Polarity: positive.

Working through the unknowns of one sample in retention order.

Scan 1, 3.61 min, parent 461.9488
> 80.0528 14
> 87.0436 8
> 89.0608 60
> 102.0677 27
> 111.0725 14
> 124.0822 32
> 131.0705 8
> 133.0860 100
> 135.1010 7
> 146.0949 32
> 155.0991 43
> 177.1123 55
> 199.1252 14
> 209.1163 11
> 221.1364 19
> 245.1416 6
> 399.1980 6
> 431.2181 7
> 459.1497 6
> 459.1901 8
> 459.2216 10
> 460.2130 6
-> Small ions: 135.1010 C6H15O3+, 133.0860 C6H13O3+, 131.0705 C6H11O3+, 87.0436 C4H7O2+. Commonly read as 133.0860 (polyethylene glycol unit), though other structures fit. Formula: undetermined. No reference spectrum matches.

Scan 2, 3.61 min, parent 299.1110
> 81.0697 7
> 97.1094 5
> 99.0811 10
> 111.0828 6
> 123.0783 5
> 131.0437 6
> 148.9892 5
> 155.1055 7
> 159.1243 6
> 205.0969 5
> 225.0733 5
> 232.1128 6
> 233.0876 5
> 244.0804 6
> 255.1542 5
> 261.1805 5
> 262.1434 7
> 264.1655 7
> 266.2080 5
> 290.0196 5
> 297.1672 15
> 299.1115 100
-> Ion formula probably C12H20NaO7+. This scan alone may not settle the call.

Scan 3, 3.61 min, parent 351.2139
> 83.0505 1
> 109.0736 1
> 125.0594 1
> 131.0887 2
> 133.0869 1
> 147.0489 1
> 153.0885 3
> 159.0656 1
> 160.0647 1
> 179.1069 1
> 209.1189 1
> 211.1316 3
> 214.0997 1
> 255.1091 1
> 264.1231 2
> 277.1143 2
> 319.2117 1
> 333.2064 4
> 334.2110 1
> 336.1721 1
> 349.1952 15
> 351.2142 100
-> Ion formula probably C18H32NaO5+. This scan alone may not settle the call.

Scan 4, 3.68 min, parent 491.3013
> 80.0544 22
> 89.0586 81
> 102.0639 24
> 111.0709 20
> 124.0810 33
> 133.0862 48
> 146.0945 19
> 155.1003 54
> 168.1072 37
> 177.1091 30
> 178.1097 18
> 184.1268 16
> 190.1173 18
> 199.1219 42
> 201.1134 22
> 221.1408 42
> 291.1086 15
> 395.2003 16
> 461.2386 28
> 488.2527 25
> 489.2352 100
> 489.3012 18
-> Ion formula probably C28H43O7+. This scan alone may not settle the call. Some main peaks are unassigned, so the spectrum may be mixed.

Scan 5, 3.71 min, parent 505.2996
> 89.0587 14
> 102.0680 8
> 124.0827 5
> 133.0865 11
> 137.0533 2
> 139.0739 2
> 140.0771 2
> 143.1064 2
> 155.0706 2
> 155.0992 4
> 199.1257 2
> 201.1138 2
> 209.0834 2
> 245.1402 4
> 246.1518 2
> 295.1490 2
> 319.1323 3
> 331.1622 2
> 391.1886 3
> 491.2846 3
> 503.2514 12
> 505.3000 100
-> Small ions: 155.0706 C8H11O3+, 143.1064 C8H15O2+. Formula: undetermined. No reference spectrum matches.

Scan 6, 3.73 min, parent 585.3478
> 89.0598 12 <C4H9O2+>
> 133.0845 14
> 177.1065 8
> 184.0722 27 <C9H12O4+•>
> 197.1196 6
> 199.1405 5
> 215.1276 100 <C11H19O4+>
> 216.1335 11
> 217.1356 7
> 259.1570 13
> 303.1797 20 <C15H27O6+>
> 347.1997 8
> 391.2305 6
> 479.2916 9
> 567.3362 34 <C27H51O12+ loss of H2O>
> 568.3446 11
> 569.3400 6
> 582.2892 12
> 582.3615 10
> 583.2917 8
> 583.3810 10
> 585.3439 14 <C27H53O13+ precursor>
-> Ion formula probably C27H53O13+. Another ion of the same compound would help confirm this. Confidence 0.73.

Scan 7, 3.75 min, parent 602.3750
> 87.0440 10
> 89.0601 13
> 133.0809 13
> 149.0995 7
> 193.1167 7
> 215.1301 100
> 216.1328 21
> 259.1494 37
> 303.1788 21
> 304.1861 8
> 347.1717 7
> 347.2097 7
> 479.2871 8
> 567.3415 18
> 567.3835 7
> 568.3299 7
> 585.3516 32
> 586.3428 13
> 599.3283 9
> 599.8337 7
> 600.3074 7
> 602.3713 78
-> Ion formula probably C27H56NO13+. This scan alone may not settle the call.

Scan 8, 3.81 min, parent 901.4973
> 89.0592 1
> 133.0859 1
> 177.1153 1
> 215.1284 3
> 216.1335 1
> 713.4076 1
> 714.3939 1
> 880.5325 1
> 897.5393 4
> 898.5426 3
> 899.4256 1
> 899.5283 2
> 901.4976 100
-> Small ions: 133.0859 C6H13O3+, 89.0592 C4H9O2+. Commonly read as 133.0859 (polyethylene glycol unit), though other structures fit. Formula: undetermined. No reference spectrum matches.

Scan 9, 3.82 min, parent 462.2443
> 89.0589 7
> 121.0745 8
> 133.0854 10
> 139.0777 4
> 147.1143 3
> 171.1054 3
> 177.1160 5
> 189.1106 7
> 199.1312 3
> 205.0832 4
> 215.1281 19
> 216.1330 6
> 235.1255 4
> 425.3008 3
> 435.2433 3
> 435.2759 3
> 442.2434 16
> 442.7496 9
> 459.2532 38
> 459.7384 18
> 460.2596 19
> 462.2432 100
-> Small ions: 133.0854 C6H13O3+. Commonly read as 133.0854 (polyethylene glycol unit), though other structures fit. Formula: undetermined. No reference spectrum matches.

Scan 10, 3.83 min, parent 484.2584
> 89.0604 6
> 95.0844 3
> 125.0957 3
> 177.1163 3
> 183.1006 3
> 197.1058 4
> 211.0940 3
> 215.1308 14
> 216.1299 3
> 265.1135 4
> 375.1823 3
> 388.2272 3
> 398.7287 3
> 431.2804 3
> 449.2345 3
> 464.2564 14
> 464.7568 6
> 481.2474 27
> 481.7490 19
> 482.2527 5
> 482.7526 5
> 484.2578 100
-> Small ions: 125.0957 C8H13O+. Formula: undetermined. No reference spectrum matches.

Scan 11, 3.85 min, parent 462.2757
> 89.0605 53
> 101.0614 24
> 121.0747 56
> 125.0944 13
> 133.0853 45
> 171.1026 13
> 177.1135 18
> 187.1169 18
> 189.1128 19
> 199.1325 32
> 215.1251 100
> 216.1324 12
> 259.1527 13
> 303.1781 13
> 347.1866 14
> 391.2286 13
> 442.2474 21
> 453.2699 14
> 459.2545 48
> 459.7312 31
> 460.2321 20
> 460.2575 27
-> Small ions: 133.0853 C6H13O3+. Commonly read as 133.0853 (polyethylene glycol unit), though other structures fit. Formula: undetermined. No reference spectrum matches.

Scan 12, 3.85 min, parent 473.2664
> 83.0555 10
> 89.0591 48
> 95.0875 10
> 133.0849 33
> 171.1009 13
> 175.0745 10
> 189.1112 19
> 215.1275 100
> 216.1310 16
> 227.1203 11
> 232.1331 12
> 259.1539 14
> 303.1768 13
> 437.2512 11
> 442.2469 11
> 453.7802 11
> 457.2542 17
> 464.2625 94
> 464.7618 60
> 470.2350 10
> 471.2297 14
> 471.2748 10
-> Small ions: 171.1009 C9H15O3+. Formula: undetermined. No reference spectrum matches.

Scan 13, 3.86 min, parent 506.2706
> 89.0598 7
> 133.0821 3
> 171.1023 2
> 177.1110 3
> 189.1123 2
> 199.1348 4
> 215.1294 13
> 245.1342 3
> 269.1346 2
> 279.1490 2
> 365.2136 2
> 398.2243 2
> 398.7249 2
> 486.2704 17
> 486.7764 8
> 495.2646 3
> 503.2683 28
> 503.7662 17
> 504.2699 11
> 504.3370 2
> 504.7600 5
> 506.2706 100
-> Small ions: 89.0598 C4H9O2+. Commonly read as 89.0598 (polyethylene glycol unit), though other structures fit. Formula: undetermined. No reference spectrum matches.

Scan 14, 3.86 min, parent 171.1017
> 79.0568 8
> 81.0379 5
> 83.0507 5
> 85.0615 7
> 93.0320 15
> 93.0673 6
> 94.0747 4
> 97.1047 7
> 99.0441 45 <C5H7O2+ loss of C4H8O>
> 101.0224 32 <C4H5O3+ loss of C5H10>
> 102.0605 4
> 107.0693 4 <C4H11O3+ loss of C5H4>
> 107.0846 32 <C8H11+ loss of CH2O2 + H2O>
> 109.0638 4 <C7H9O+ loss of C2H6O2>
> 111.0432 22 <C6H7O2+ loss of C3H8O>
> 115.0378 17
> 116.0300 4
> 117.0781 8
> 125.0925 10
> 135.0813 7
> 153.0858 5
> 171.1017 100 <C9H15O3+ precursor>
-> Ion C9H15O3+, likely [M+H]+ of C9H14O3; structure open. This scan alone may not settle the call. Confidence 0.82.
Chance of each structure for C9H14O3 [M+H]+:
- 0.10 4-methoxy-2-propyl-2,3-dihydropyran-6-one, CCCC1CC(OC)=CC(=O)O1
- 0.90 none of these

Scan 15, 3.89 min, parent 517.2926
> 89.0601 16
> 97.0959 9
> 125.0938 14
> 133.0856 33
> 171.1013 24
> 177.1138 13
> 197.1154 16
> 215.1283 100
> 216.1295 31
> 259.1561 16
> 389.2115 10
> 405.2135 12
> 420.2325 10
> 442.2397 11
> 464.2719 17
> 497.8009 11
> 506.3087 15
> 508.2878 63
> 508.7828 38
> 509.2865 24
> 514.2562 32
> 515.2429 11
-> Small ions: 171.1013 C9H15O3+, 133.0856 C6H13O3+. Commonly read as 133.0856 (polyethylene glycol unit), though other structures fit. Formula: undetermined. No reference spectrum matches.
